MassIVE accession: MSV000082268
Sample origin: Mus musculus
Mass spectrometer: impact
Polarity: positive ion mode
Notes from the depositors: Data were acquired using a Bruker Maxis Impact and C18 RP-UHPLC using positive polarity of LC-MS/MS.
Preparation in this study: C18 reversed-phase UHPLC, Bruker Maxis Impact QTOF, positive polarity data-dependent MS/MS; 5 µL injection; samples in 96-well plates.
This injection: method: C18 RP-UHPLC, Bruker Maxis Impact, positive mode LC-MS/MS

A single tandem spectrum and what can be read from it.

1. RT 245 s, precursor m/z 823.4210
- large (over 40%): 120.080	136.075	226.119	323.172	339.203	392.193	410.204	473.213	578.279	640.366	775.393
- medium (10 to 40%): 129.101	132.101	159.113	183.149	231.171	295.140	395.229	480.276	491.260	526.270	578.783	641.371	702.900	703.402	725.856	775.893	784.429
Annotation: Formula: undetermined. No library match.
